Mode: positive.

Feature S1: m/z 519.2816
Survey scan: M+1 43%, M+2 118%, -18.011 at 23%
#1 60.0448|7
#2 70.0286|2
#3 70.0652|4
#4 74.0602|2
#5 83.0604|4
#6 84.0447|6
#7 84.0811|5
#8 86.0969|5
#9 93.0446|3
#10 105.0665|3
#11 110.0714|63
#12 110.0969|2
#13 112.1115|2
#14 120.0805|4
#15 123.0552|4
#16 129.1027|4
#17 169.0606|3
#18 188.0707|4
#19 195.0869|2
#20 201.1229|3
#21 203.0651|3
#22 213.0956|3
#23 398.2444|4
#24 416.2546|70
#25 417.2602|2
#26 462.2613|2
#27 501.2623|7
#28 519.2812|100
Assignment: Ion formula probably C26H39N4O7+. This spectrum alone may not be enough to confirm it. Observed at 7.5 min. CE 32.
Assigned peaks: m/z 60.0448 C2H6NO+; m/z 70.0652 C4H8N+; m/z 83.0604 C4H7N2+; m/z 84.0447 C4H6NO+; m/z 84.0811 C5H10N+; m/z 86.0969 C5H12N+; m/z 93.0446 C5H5N2+; m/z 110.0714 C5H8N3+; m/z 120.0805 C8H10N+; m/z 123.0552 C6H7N2O+; m/z 129.1027 C6H13N2O+; m/z 188.0707 C11H10NO2+; m/z 201.1229 C9H17N2O3+; m/z 398.2444 C23H32N3O3+; m/z 416.2546 C23H34N3O4+; m/z 519.2812 precursor

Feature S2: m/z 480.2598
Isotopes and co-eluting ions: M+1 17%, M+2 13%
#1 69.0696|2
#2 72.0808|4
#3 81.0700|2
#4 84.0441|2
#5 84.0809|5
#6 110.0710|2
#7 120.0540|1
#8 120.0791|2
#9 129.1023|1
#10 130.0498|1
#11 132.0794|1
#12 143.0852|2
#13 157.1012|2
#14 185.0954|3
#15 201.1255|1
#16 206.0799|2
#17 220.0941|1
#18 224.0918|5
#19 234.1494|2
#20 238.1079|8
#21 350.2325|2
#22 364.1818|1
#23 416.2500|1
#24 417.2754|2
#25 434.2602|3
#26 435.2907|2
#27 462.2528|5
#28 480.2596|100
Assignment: Composition C25H38NO8+; not identified further. This scan alone may not settle the call. Observed at 7.5 min. CE 32.
Assigned peaks: m/z 69.0696 C5H9+; m/z 72.0808 C4H10N+; m/z 81.0700 C6H9+; m/z 84.0441 C4H6NO+; m/z 84.0809 C5H10N+; m/z 130.0498 C5H8NO3+; m/z 143.0852 C11H11+; m/z 157.1012 C12H13+; m/z 185.0954 C13H13O+; m/z 224.0918 C11H14NO4+; m/z 234.1494 C14H20NO2+; m/z 238.1079 C12H16NO4+; m/z 350.2325 C20H32NO4+; m/z 480.2596 precursor

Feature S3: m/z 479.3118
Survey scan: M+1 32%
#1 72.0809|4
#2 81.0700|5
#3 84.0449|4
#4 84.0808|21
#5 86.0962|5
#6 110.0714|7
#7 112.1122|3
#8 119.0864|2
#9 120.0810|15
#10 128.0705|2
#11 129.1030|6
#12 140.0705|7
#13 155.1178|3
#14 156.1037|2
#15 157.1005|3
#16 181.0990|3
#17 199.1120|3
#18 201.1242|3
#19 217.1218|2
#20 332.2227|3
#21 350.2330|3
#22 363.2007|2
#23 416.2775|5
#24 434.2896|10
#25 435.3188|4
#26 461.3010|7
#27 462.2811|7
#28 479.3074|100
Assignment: Precursor loses H2O to 461.3010, CH3NO to 434.2896. Fragments with one fitting formula: 155.1178 C8H15N2O+, 140.0705 C7H10NO2+, 128.0705 C6H10NO2+, 120.0810 C8H10N+, 112.1122 C7H14N+, 110.0714 C5H8N3+, 86.0962 C5H12N+, 84.0808 C5H10N+, 84.0449 C4H6NO+, 81.0700 C6H9+, 72.0809 C4H10N+. Observed at 7.4 min. CE 32.

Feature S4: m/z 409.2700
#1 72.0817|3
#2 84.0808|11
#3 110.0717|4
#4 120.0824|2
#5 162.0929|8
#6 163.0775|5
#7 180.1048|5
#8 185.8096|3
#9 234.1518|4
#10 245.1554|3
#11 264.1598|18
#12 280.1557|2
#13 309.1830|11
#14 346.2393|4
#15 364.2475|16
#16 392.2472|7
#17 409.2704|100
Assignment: Composition C22H37N2O5+; not identified further. This scan alone may not settle the call. Observed at 7.5 min. CE 32.

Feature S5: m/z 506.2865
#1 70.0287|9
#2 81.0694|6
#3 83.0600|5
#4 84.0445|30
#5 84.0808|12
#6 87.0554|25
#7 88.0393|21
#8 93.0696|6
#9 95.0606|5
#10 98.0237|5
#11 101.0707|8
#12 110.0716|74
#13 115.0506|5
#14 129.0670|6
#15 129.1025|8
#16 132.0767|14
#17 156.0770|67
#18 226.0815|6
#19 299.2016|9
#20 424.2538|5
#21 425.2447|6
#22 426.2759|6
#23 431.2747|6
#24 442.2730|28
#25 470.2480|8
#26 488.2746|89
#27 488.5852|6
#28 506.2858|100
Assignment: Likely formula C26H39N3O7 ([M+H]+, ion C26H40N3O7+). The spectrum may be mixed. Observed at 7.4 min. CE 32.
Assigned peaks: m/z 70.0287 C3H4NO+; m/z 81.0694 C6H9+; m/z 83.0600 C4H7N2+; m/z 84.0445 C4H6NO+; m/z 84.0808 C5H10N+; m/z 87.0554 C3H7N2O+; m/z 88.0393 C3H6NO2+; m/z 93.0696 C7H9+; m/z 95.0606 C5H7N2+; m/z 98.0237 C4H4NO2+; m/z 101.0707 C4H9N2O+; m/z 110.0716 C5H8N3+; m/z 115.0506 C4H7N2O2+; m/z 129.0670 C5H9N2O2+; m/z 129.1025 C6H13N2O+; m/z 132.0767 C4H10N3O2+; m/z 156.0770 C6H10N3O2+; m/z 226.0815 C9H12N3O4+; m/z 299.2016 C20H27O2+; m/z 425.2447 C25H33N2O4+ (loss of CH7NO3); m/z 426.2759 C25H36N3O3+ (loss of CH4O4); m/z 488.2746 C26H38N3O6+ (loss of H2O); m/z 506.2858 precursor

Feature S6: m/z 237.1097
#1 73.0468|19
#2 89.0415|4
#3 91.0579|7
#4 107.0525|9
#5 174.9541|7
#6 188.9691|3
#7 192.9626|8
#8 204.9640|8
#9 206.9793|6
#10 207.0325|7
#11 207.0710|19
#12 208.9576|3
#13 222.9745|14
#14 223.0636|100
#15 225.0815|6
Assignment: Likely siloxane background ion. The spectrum may be mixed. Observed at 7.4 min. CE 32.

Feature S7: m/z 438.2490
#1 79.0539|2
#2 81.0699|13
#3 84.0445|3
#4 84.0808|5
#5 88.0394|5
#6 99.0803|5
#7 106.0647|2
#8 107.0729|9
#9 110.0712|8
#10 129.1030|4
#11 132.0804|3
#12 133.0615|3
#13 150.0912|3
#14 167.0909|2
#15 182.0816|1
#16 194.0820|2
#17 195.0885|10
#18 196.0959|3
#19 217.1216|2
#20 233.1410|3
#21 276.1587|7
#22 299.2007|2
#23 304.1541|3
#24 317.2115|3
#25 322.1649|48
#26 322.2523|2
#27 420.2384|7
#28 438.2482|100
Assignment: Ion formula probably C23H36NO7+. The spectrum may be mixed. Observed at 7.4 min. CE 32.
Assigned peaks: m/z 81.0699 C6H9+; m/z 84.0445 C4H6NO+; m/z 84.0808 C5H10N+; m/z 88.0394 C3H6NO2+; m/z 99.0803 C6H11O+; m/z 106.0647 C7H8N+; m/z 107.0729 C7H9N+•; m/z 132.0804 C9H10N+; m/z 150.0912 C9H12NO+; m/z 195.0885 C10H13NO3+•; m/z 299.2007 C20H27O2+; m/z 304.1541 C17H22NO4+; m/z 317.2115 C20H29O3+; m/z 322.1649 C17H24NO5+; m/z 420.2384 C23H34NO6+ (loss of H2O); m/z 438.2482 precursor

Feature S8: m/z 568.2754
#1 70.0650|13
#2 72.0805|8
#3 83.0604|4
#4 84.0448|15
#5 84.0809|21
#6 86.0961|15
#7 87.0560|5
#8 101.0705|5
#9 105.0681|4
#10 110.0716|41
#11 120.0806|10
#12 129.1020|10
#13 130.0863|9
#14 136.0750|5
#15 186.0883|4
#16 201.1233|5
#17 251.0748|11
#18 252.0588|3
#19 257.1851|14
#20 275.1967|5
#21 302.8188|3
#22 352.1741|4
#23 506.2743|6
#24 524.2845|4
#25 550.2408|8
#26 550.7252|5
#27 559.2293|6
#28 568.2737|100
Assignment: Fragments with one fitting formula: 130.0863 C6H12NO2+, 129.1020 C6H13N2O+, 120.0806 C8H10N+, 110.0716 C5H8N3+, 101.0705 C4H9N2O+, 86.0961 C5H12N+, 84.0809 C5H10N+, 84.0448 C4H6NO+, 83.0604 C4H7N2+, 72.0805 C4H10N+, 70.0650 C4H8N+. The spectrum may be mixed. Observed at 7.5 min. CE 32.

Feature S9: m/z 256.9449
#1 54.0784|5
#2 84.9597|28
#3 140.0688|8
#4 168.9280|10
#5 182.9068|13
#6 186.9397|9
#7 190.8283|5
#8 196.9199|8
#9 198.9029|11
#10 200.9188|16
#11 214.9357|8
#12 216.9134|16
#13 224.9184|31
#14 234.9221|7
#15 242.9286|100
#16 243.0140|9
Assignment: Likely inorganic or metal-containing ion. Observed at 7.5 min. CE 32.

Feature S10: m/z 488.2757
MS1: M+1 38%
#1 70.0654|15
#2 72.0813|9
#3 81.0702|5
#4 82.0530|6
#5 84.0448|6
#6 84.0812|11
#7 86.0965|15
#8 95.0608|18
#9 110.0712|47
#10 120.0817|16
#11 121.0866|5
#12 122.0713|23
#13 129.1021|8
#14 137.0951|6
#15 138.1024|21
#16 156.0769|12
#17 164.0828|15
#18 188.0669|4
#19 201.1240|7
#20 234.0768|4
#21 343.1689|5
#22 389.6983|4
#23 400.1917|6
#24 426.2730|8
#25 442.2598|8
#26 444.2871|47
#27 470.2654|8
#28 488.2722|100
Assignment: Tentative formulas, best first: C26H38N3O6+ (score 0.79, explains 91%). Top candidate: [M+H]+ of C26H37N3O6. Assuming C26H38N3O6+: fragment formulas: 470.2654 C26H36N3O5+, 444.2871 C25H38N3O4+, 343.1689 C24H23O2+, 234.0768 C12H12NO4+, 201.1240 C9H17N2O3+, 188.0669 C6H10N3O4+, 164.0828 C8H10N3O+, 156.0769 C6H10N3O2+, 138.1024 C7H12N3+, 129.1021 C6H13N2O+, 122.0713 C6H8N3+, 120.0817 C8H10N+, 110.0712 C5H8N3+, 95.0608 C5H7N2+, 86.0965 C5H12N+, 84.0812 C5H10N+, 84.0448 C4H6NO+, 81.0702 C6H9+, 72.0813 C4H10N+, 70.0654 C4H8N+. Precursor loses H2O to 470.2654, CO2 to 444.2871. Observed at 7.5 min. CE 32.

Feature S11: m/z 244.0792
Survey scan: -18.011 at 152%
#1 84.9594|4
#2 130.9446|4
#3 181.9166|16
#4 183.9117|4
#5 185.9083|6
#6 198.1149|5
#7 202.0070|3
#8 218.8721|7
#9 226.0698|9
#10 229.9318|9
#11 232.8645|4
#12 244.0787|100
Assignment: Ion formula probably C8H15NNaO6+. Observed at 7.4 min. CE 32.

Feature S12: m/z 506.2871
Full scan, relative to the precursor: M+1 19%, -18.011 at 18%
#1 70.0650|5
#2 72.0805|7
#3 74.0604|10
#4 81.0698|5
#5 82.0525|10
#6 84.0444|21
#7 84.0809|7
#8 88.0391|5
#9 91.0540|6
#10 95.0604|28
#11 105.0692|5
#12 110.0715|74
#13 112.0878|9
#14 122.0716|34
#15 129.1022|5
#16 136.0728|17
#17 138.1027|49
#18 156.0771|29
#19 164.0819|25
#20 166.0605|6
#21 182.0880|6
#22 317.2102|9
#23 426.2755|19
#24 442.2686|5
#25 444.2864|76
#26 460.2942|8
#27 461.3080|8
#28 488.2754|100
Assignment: Likely formula C26H39N3O7 ([M+H]+, ion C26H40N3O7+). Observed at 7.5 min. CE 32.
Assigned peaks: m/z 70.0650 C4H8N+; m/z 72.0805 C4H10N+; m/z 74.0604 C3H8NO+; m/z 81.0698 C6H9+; m/z 84.0444 C4H6NO+; m/z 84.0809 C5H10N+; m/z 88.0391 C3H6NO2+; m/z 91.0540 C7H7+; m/z 95.0604 C5H7N2+; m/z 105.0692 C8H9+; m/z 110.0715 C5H8N3+; m/z 112.0878 C5H10N3+; m/z 122.0716 C6H8N3+; m/z 129.1022 C6H13N2O+; m/z 138.1027 C7H12N3+; m/z 156.0771 C6H10N3O2+; m/z 164.0819 C8H10N3O+; m/z 166.0605 C7H8N3O2+; m/z 426.2755 C25H36N3O3+ (loss of CH4O4); m/z 444.2864 C25H38N3O4+ (loss of CH2O3); m/z 488.2754 C26H38N3O6+ (loss of H2O)

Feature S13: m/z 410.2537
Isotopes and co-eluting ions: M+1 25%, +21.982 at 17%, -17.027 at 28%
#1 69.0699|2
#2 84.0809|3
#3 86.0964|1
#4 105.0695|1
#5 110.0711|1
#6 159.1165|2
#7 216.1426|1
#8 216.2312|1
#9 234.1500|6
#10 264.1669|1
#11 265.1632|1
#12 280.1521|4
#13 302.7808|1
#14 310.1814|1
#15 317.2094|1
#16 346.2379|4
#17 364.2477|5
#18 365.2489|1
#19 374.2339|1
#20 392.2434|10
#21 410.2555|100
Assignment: Likely formula C22H35NO6 ([M+H]+, ion C22H36NO6+). Observed at 7.5 min. CE 32.
Assigned peaks: m/z 69.0699 C5H9+; m/z 84.0809 C5H10N+; m/z 86.0964 C5H12N+; m/z 105.0695 C8H9+; m/z 159.1165 C12H15+; m/z 234.1500 C14H20NO2+; m/z 310.1814 C20H24NO2+; m/z 346.2379 C21H32NO3+ (loss of CH2O2 + H2O); m/z 364.2477 C21H34NO4+ (loss of CH2O2); m/z 374.2339 C22H32NO4+ (loss of 2 H2O); m/z 392.2434 C22H34NO5+ (loss of H2O); m/z 410.2555 precursor

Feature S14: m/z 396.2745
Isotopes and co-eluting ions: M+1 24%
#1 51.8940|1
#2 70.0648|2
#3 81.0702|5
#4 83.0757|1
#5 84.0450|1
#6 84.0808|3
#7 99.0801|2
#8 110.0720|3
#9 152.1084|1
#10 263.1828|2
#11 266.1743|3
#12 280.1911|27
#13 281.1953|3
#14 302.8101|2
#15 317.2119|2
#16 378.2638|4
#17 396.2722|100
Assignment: Tentative formulas, best first: C22H38NO5+ (score 0.96, explains 59%). Top candidate: [M+H]+ of C22H37NO5. Assuming C22H38NO5+: peaks explained: 378.2638 C22H36NO4+, 317.2119 C20H29O3+, 280.1911 C16H26NO3+, 99.0801 C6H11O+, 84.0808 C5H10N+, 84.0450 C4H6NO+, 81.0702 C6H9+, 70.0648 C4H8N+. Precursor loses H2O to 378.2638. Observed at 7.5 min. CE 32.

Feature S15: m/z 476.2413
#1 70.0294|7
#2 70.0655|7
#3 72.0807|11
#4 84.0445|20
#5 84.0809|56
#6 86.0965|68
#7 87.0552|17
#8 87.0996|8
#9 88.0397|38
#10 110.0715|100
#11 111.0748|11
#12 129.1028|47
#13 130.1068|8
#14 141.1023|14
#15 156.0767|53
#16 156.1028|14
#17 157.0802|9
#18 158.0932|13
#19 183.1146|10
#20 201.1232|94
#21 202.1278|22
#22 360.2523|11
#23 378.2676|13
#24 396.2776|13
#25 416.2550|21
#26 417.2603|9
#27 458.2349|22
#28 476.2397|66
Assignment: Fragments with one fitting formula: 156.0767 C6H10N3O2+, 141.1023 C7H13N2O+, 129.1028 C6H13N2O+, 110.0715 C5H8N3+, 88.0397 C3H6NO2+, 87.0552 C3H7N2O+, 86.0965 C5H12N+, 84.0809 C5H10N+, 84.0445 C4H6NO+, 72.0807 C4H10N+, 70.0655 C4H8N+. The spectrum may be mixed. Observed at 7.5 min. CE 32.

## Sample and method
Organism or sample type: Homo sapiens
Instrument: Thermo Q Exactive HF-X Orbitrap
Run details: clinical group: low semen quality; birth outcome: Live birth; material: seminal plasma; seminal quality: LSQ; chromatography: Reversed phase; Acquity UPLC HSS T3 C18 (100 x 2.1mm, 1.8um)
Study: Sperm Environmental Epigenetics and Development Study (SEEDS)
